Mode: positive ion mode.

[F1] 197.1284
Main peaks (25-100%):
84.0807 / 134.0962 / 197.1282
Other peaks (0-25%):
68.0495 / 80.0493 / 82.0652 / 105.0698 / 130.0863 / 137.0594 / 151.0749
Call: Tentatively alpha-Amino-1H-pyrrole-1-hexanoic acid, NC(CCCCn1cccc1)C(=O)O (C10H16N2O2, [M+H]+). Likely class: Carboxylic acids and derivatives. tR 209 s.
Peaks: 80.0493: C5H6N+; 84.0807: C5H10N+; 130.0863: C6H12NO2+ loss of C4H5N; 134.0962: C9H12N+ loss of CH5NO2; 137.0594: C8H9O2+ loss of C2H8N2; 197.1282: precursor
Possible structures for C10H16N2O2 [M+H]+ (probability): alpha-Amino-1H-pyrrole-1-hexanoic acid, NC(CCCCn1cccc1)C(=O)O: 0.62; Amyclenomycin, NC1C=CC(CCC(N)C(=O)O)C=C1: 0.03; other: 0.35

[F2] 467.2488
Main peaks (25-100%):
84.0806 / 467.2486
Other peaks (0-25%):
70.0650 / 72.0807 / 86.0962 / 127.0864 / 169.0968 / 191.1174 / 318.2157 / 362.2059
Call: Ion formula probably C22H35N4O7+. tR 209 s.
Peaks: 70.0650: C4H8N+; 72.0807: C4H10N+; 84.0806: C5H10N+; 86.0962: C5H12N+; 127.0864: C6H11N2O+; 169.0968: C8H13N2O2+; 191.1174: C11H15N2O+; 362.2059: C19H28N3O4+; 467.2486: precursor
Possible structures for C22H34N4O7 [M+H]+ (probability): CC(=O)NC(CCCCN=c1ccn(CCCCC(NC(C)=O)C(=O)O)c(C)c1O)C(=O)O: 0.11; other: 0.89

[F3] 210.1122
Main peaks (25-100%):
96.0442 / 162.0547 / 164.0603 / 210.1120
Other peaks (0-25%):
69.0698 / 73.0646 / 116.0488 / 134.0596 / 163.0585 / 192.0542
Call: Ion formula probably C11H16NO3+. tR 210 s.
Peaks: 69.0698: C5H9+; 73.0646: C4H9O+; 96.0442: C5H6NO+; 134.0596: C8H8NO+ loss of C3H8O2; 162.0547: C9H8NO2+ loss of C2H8O; 210.1120: precursor
Possible structures for C11H15NO3 [M+H]+ (probability): 2-(3-hydroxypyridin-1-ium-1-yl)-4-methylpentanoate, CC(C)CC(C(=O)[O-])[n+]1cccc(O)c1: 0.14; other: 0.86

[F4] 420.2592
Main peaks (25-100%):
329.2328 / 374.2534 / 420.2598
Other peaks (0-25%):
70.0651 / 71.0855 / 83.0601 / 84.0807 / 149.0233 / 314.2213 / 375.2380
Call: Ion formula probably C21H34N5O4+. tR 210 s.
Peaks: 70.0651: C4H8N+; 71.0855: C5H11+; 83.0601: C4H7N2+; 84.0807: C5H10N+; 149.0233: C8H5O3+; 314.2213: C19H28N3O+; 329.2328: C19H29N4O+ loss of C2H5NO3; 374.2534: C20H32N5O2+ loss of CH2O2; 375.2380: C20H31N4O3+ loss of CH3NO; 420.2598: precursor

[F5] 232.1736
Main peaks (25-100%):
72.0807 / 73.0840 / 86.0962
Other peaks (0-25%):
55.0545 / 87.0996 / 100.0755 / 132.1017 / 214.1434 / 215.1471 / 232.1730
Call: Ion C11H23N2O3+, likely [M+H]+ of C11H22N2O3; structure open. Likely class: Carboxylic acids and derivatives. The selected precursor is its M+1 isotope peak. tR 210 s.

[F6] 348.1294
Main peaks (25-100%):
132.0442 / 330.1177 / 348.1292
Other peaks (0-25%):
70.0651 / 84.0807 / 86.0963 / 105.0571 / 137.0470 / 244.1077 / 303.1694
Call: Ion formula probably C15H18N5O5+. Another ion of the same compound would help confirm this. tR 212 s.
Peaks: 70.0651: C4H8N+; 84.0807: C5H10N+; 86.0963: C5H12N+; 105.0571: C7H7N+•; 132.0442: C8H6NO+; 244.1077: C13H14N3O2+; 348.1292: precursor

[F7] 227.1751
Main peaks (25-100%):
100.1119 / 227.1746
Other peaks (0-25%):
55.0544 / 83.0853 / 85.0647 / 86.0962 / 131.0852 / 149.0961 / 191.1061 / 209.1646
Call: Ion formula probably C12H23N2O2+. tR 213 s.
Peaks: 55.0544: C4H7+; 83.0853: C6H11+; 85.0647: C5H9O+; 86.0962: C5H12N+; 100.1119: C6H14N+; 131.0852: C10H11+ loss of C2H12N2O2; 149.0961: C10H13O+ loss of C2H10N2O; 209.1646: C12H21N2O+ loss of H2O; 227.1746: precursor

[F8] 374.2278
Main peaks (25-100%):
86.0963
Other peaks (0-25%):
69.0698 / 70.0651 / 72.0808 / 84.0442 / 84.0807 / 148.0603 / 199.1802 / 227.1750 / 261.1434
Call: [M+H]+ of C17H31N3O6; a weak lead is Ile-Ile-Glu, CCC(C)C(N)C(=O)NC(C(=O)NC(CCC(=O)O)C(=O)O)C(C)CC or something close to it. tR 214 s.
Peaks: 69.0698: C5H9+; 70.0651: C4H8N+; 72.0808: C4H10N+; 84.0442: C4H6NO+; 84.0807: C5H10N+; 86.0963: C5H12N+; 148.0603: C5H10NO4+; 199.1802: C11H23N2O+; 227.1750: C12H23N2O2+; 261.1434: C11H21N2O5+
Possible structures for C17H31N3O6 [M+H]+ (probability): Ile-Ile-Glu, CCC(C)C(N)C(=O)NC(C(=O)NC(CCC(=O)O)C(=O)O)C(C)CC: 0.17; Leu-Leu-Glu, CC(C)CC(N)C(=O)NC(CC(C)C)C(=O)NC(CCC(=O)O)C(=O)O: 0.10; Ile-Leu-Glu, CCC(C)C(N)C(=O)NC(CC(C)C)C(=O)NC(CCC(=O)O)C(=O)O: 0.07; Leu-Ile-Glu, CCC(C)C(NC(=O)C(N)CC(C)C)C(=O)NC(CCC(=O)O)C(=O)O: 0.05; other: 0.61

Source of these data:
Source: Mus musculus
Mass spectrometer: Q Exactive
Preparation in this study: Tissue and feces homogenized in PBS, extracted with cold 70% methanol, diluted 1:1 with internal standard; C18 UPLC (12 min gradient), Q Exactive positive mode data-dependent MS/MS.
Material: feces
Extract: 70% methanol
Genotype: Baat knockout
Title: BAAT knockout mouse metabolome
